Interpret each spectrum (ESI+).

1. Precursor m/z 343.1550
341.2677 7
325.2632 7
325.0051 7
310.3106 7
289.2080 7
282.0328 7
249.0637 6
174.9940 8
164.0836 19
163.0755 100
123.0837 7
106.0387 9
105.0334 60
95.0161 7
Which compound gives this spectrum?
Likely Di(propylene glycol) dibenzoate, CC(COCC(C)OC(=O)c1ccccc1)OC(=O)c1ccccc1 or a close isomer (C20H22O5, [M+H]+). Estimated probability 0.74. It comes off at 299 s.
Candidates for C20H22O5 [M+H]+, with the chance of each: 0.43 Di(propylene glycol) dibenzoate, CC(COCC(C)OC(=O)c1ccccc1)OC(=O)c1ccccc1 | 0.21 2-(2-benzoyloxypropoxy)propyl benzoate, CC(COC(=O)c1ccccc1)OCC(C)OC(=O)c1ccccc1 | 0.08 3-(3-benzoyloxypropoxy)propyl benzoate, O=C(OCCCOCCCOC(=O)c1ccccc1)c1ccccc1 | 0.28 something else
Annotated peaks: 105.0334 C7H5O+ | 163.0755 C10H11O2+ | 164.0836 C10H12O2+•

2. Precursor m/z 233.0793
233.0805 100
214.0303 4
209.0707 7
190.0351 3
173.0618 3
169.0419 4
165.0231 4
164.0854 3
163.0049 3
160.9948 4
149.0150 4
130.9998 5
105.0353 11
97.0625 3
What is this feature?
Ion formula probably C11H14NaO4+. It comes off at 259 s.

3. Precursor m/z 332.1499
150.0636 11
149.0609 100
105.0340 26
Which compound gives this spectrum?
[M+NH4]+ of C18H18O5: Diethylene glycol dibenzoate, O=C(OCCOCCOC(=O)c1ccccc1)c1ccccc1. Likely class: Benzene and substituted derivatives. This scan alone may not settle the call. Estimated probability 0.91. It comes off at 262 s.
Candidates for C18H18O5 [M+NH4]+, with the chance of each: 0.91 Diethylene glycol dibenzoate, O=C(OCCOCCOC(=O)c1ccccc1)c1ccccc1 | 0.09 something else
Annotated peaks: 105.0340 C7H5O+ benzoyl | 149.0609 C9H9O2+

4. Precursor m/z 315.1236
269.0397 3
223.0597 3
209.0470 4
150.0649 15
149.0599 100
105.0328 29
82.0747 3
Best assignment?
Tentatively Diethylene glycol dibenzoate, O=C(OCCOCCOC(=O)c1ccccc1)c1ccccc1 (C18H18O5, [M+H]+). This scan alone may not settle the call. Estimated probability 0.67. It comes off at 291 s.
Candidates for C18H18O5 [M+H]+, with the chance of each: 0.67 Diethylene glycol dibenzoate, O=C(OCCOCCOC(=O)c1ccccc1)c1ccccc1 | 0.33 something else
Annotated peaks: 105.0328 C7H5O+ | 149.0599 C9H9O2+

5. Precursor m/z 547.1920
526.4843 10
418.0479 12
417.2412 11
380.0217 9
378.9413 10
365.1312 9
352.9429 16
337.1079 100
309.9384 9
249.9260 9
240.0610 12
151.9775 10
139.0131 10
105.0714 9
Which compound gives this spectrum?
Fragments with one fitting formula: 139.0131 C5H3N2O3+. Formula: undetermined. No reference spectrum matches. It comes off at 274 s.

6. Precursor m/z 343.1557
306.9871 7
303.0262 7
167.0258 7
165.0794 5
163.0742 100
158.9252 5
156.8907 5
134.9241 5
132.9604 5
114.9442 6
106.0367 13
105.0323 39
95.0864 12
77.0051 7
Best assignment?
Ion formula C20H23O5+; adduct and structure open. This scan alone may not settle the call. It comes off at 301 s.

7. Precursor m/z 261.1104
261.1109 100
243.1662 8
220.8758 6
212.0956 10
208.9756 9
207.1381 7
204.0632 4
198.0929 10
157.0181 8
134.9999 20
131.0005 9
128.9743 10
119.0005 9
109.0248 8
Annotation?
Ion formula probably C13H18NaO4+. This scan alone may not settle the call. It comes off at 280 s.

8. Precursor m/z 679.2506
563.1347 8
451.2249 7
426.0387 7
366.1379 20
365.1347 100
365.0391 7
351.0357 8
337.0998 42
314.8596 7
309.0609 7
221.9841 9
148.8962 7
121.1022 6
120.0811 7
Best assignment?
Ion formula probably C38H40NaO10+. This ion alone may not settle the call. Estimated probability 0.70. It comes off at 299 s.
Annotated peaks: 121.1022 C9H13+ | 351.0357 C15H11O10+ | 563.1347 C31H24NaO9+

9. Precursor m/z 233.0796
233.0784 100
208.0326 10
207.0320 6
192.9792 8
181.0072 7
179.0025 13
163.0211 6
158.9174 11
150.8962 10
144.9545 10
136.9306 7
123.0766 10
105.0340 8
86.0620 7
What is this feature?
Ion formula probably C11H14NaO4+. This scan alone may not settle the call. It comes off at 293 s.

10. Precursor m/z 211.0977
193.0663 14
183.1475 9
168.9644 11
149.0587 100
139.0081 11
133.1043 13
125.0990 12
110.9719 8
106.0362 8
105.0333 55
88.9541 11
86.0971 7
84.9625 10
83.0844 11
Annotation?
Tentatively 2-(2-Hydroxyethoxy)ethyl benzoate, O=C(OCCOCCO)c1ccccc1 (C11H14O4, [M+H]+). Estimated probability 0.58. It comes off at 257 s.
Candidates for C11H14O4 [M+H]+, with the chance of each: 0.58 2-(2-Hydroxyethoxy)ethyl benzoate, O=C(OCCOCCO)c1ccccc1 | 0.42 something else
Annotated peaks: 105.0333 C7H5O+ | 149.0587 C9H9O2+

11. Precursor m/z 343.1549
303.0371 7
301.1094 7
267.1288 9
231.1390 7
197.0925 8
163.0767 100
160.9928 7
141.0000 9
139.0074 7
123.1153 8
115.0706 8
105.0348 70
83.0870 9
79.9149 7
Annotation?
Likely Di(propylene glycol) dibenzoate, CC(COCC(C)OC(=O)c1ccccc1)OC(=O)c1ccccc1 or a close isomer (C20H22O5, [M+H]+). Estimated probability 0.74. It comes off at 267 s.
Candidates for C20H22O5 [M+H]+, with the chance of each: 0.40 Di(propylene glycol) dibenzoate, CC(COCC(C)OC(=O)c1ccccc1)OC(=O)c1ccccc1 | 0.22 2-(2-benzoyloxypropoxy)propyl benzoate, CC(COC(=O)c1ccccc1)OCC(C)OC(=O)c1ccccc1 | 0.09 3-(3-benzoyloxypropoxy)propyl benzoate, O=C(OCCCOCCCOC(=O)c1ccccc1)c1ccccc1 | 0.29 something else
Annotated peaks: 105.0348 C7H5O+ | 163.0767 C10H11O2+ | 231.1390 C15H19O2+ | 301.1094 C17H17O5+

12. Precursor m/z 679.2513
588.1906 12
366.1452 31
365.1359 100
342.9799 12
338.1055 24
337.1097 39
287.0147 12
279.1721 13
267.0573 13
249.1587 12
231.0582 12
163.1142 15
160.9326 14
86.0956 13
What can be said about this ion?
Neutral losses: C3H9NO2 to 588.1906. Fragments with one fitting formula: 86.0956 C5H12N+. Formula: undetermined. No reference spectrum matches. It comes off at 247 s.

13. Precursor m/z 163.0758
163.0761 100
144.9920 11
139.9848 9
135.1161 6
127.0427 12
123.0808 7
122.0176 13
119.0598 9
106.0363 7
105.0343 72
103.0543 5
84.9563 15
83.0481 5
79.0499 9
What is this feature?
Ion C10H11O2+, likely [M+H]+ of C10H10O2; structure open. It comes off at 243 s.

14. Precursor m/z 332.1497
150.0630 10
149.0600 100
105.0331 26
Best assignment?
[M+NH4]+ of C18H18O5: Diethylene glycol dibenzoate, O=C(OCCOCCOC(=O)c1ccccc1)c1ccccc1. This scan alone may not settle the call. Estimated probability 0.91. It comes off at 263 s.
Candidates for C18H18O5 [M+NH4]+, with the chance of each: 0.91 Diethylene glycol dibenzoate, O=C(OCCOCCOC(=O)c1ccccc1)c1ccccc1 | 0.09 something else
Annotated peaks: 105.0331 C7H5O+ benzoyl | 149.0600 C9H9O2+

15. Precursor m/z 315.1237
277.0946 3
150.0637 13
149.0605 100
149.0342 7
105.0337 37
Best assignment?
Ion C18H19O5+, likely [M+H]+ of C18H18O5; structure open. This scan alone may not settle the call. Estimated probability 0.87. It comes off at 293 s.
Candidates for C18H18O5 [M+H]+, with the chance of each: 0.35 Diethylene glycol dibenzoate, O=C(OCCOCCOC(=O)c1ccccc1)c1ccccc1 | 0.65 something else
Annotated peaks: 105.0337 C7H5O+ | 149.0605 C9H9O2+

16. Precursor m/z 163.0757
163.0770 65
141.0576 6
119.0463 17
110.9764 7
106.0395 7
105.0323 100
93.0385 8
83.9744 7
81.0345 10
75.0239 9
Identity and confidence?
Ion formula C10H11O2+; adduct and structure open. This scan alone may not settle the call. It comes off at 244 s.

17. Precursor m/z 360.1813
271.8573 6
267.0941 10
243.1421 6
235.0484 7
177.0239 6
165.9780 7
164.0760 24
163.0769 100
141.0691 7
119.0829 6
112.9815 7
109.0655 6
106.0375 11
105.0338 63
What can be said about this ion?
Ion formula C20H26NO5+; adduct and structure open. This scan alone may not settle the call. It comes off at 253 s.

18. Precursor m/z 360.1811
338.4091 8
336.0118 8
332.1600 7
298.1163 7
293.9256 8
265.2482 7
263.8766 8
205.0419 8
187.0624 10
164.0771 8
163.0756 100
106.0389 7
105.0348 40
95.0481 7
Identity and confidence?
Ion C20H26NO5+, likely [M+H]+ of C20H25NO5; structure open. Estimated probability 0.81. It comes off at 297 s.
Candidates for C20H22O5 [M+NH4]+, with the chance of each: 0.19 Di(propylene glycol) dibenzoate, CC(COCC(C)OC(=O)c1ccccc1)OC(=O)c1ccccc1 | 0.03 2-(2-benzoyloxypropoxy)propyl benzoate, CC(COC(=O)c1ccccc1)OCC(C)OC(=O)c1ccccc1 | 0.03 3-(2-benzoyloxypropoxy)propyl benzoate, CC(COCCCOC(=O)c1ccccc1)OC(=O)c1ccccc1 | 0.75 something else
Annotated peaks: 95.0481 C6H7O+ | 105.0348 C7H5O+ | 163.0756 C10H11O2+ | 187.0624 C11H9NO2+•

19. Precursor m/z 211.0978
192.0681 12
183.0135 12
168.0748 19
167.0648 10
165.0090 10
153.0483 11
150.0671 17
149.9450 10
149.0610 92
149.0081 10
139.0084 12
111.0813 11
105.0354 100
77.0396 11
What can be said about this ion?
Ion C11H15O4+, likely [M+H]+ of C11H14O4; structure open. Much of the strong signal is not assigned to this ion. It comes off at 256 s.

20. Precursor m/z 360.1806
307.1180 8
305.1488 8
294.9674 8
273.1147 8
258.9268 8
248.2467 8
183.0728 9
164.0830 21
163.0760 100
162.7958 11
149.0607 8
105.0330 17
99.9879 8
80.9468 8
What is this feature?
Ion formula probably C20H26NO5+. Estimated probability 0.90. It comes off at 286 s.
Annotated peaks: 105.0330 C7H5O+ | 149.0607 C9H9O2+ | 163.0760 C10H11O2+ | 164.0830 C10H12O2+•

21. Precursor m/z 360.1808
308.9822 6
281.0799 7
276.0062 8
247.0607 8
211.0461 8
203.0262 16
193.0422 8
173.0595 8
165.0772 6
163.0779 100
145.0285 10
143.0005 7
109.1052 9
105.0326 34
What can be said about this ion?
Ion formula C20H26NO5+; adduct and structure open. Much of the strong signal is not assigned to this ion. It comes off at 298 s.

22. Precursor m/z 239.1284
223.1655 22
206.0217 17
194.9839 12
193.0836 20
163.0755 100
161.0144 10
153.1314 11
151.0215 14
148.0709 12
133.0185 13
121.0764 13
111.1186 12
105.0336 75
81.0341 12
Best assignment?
Ion formula probably C13H19O4+. Estimated probability 0.64. It comes off at 254 s.
Candidates for C13H18O4 [M+H]+, with the chance of each: 0.08 2-(2-hydroxypropoxy)propyl benzoate, CC(O)COC(C)COC(=O)c1ccccc1 | 0.03 2-(1-hydroxypropan-2-yloxy)propyl benzoate, CC(CO)OC(C)COC(=O)c1ccccc1 | 0.03 1-(2-hydroxypropoxy)propan-2-yl benzoate, CC(O)COCC(C)OC(=O)c1ccccc1 | 0.86 something else
Annotated peaks: 81.0341 C5H5O+ | 105.0336 C7H5O+ | 163.0755 C10H11O2+

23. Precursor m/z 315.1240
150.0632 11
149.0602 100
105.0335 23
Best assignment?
[M+H]+ of C18H18O5; a weak lead is Diethylene glycol dibenzoate, O=C(OCCOCCOC(=O)c1ccccc1)c1ccccc1 or something close to it. This scan alone may not settle the call. Estimated probability 0.60. It comes off at 258 s.
Candidates for C18H18O5 [M+H]+, with the chance of each: 0.46 Diethylene glycol dibenzoate, O=C(OCCOCCOC(=O)c1ccccc1)c1ccccc1 | 0.54 something else
Annotated peaks: 105.0335 C7H5O+ | 149.0602 C9H9O2+

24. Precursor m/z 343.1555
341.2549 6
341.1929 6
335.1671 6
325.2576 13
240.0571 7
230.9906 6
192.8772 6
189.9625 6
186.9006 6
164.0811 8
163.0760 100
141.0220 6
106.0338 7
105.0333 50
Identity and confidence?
Likely Di(propylene glycol) dibenzoate, CC(COCC(C)OC(=O)c1ccccc1)OC(=O)c1ccccc1 or a close isomer (C20H22O5, [M+H]+). Estimated probability 0.74. It comes off at 266 s.
Candidates for C20H22O5 [M+H]+, with the chance of each: 0.43 Di(propylene glycol) dibenzoate, CC(COCC(C)OC(=O)c1ccccc1)OC(=O)c1ccccc1 | 0.09 2-(2-benzoyloxypropoxy)propyl benzoate, CC(COC(=O)c1ccccc1)OCC(C)OC(=O)c1ccccc1 | 0.08 3-(3-benzoyloxypropoxy)propyl benzoate, O=C(OCCCOCCCOC(=O)c1ccccc1)c1ccccc1 | 0.40 something else
Annotated peaks: 105.0333 C7H5O+ | 163.0760 C10H11O2+

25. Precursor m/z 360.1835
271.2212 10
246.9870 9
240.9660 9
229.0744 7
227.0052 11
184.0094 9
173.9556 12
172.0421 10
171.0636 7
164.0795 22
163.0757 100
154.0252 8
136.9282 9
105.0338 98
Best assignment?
Ion formula probably C20H26NO5+. Estimated probability 0.55. It comes off at 256 s.
Annotated peaks: 105.0338 C7H5O+ | 163.0757 C10H11O2+

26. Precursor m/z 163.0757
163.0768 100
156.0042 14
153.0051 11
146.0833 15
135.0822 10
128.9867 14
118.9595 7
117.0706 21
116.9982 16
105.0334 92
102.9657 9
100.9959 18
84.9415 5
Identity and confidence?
Ion C10H11O2+, likely [M+H]+ of C10H10O2; structure open. Estimated probability 0.83. It comes off at 275 s.
Candidates for C10H10O2 [M+H]+, with the chance of each: 0.37 1-(7-methoxycyclohepta-1,3,4,6-tetraen-1-yl)ethanone, COC1=CC=C=CC=C1C(C)=O | 0.19 Benzoylacetone, CC(=O)CC(=O)c1ccccc1 | 0.08 1-cyclopenta-2,4-dien-1-ylidene-5-hydroxypent-3-en-2-one, O=C(C=CCO)C=C1C=CC=C1 | 0.36 something else
Annotated peaks: 105.0334 C7H5O+ | 117.0706 C9H9+ | 163.0768 C10H11O2+ (precursor)

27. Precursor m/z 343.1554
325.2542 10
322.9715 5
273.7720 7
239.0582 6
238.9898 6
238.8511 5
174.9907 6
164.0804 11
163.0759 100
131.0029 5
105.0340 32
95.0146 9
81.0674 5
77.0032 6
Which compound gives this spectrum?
Tentatively Di(propylene glycol) dibenzoate, CC(COCC(C)OC(=O)c1ccccc1)OC(=O)c1ccccc1 (C20H22O5, [M+H]+). Estimated probability 0.54. It comes off at 268 s.
Candidates for C20H22O5 [M+H]+, with the chance of each: 0.54 Di(propylene glycol) dibenzoate, CC(COCC(C)OC(=O)c1ccccc1)OC(=O)c1ccccc1 | 0.09 2-(2-benzoyloxypropoxy)propyl benzoate, CC(COC(=O)c1ccccc1)OCC(C)OC(=O)c1ccccc1 | 0.07 3-(3-benzoyloxypropoxy)propyl benzoate, O=C(OCCCOCCCOC(=O)c1ccccc1)c1ccccc1 | 0.30 something else
Annotated peaks: 105.0340 C7H5O+ | 163.0759 C10H11O2+

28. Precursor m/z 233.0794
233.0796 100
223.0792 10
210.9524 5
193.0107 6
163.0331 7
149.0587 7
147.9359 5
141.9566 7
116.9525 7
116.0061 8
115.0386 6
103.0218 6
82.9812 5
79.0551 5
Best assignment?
Ion formula probably C11H14NaO4+. This scan alone may not settle the call. It comes off at 293 s.

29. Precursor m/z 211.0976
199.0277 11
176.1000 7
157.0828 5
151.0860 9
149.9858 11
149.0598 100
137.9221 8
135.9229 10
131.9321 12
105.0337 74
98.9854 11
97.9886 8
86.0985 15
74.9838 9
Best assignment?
Ion C11H15O4+, likely [M+H]+ of C11H14O4; structure open. Estimated probability 0.77. It comes off at 290 s.
Candidates for C11H14O4 [M+H]+, with the chance of each: 0.46 2-(2-Hydroxyethoxy)ethyl benzoate, O=C(OCCOCCO)c1ccccc1 | 0.05 2-(methoxymethoxy)ethyl benzoate, COCOCCOC(=O)c1ccccc1 | 0.49 something else
Annotated peaks: 105.0337 C7H5O+ | 149.0598 C9H9O2+

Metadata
Acquired on: maXis
Run details: run type: blank
Study: CMI - UVA Fecal Metabolomics 10.11.2018
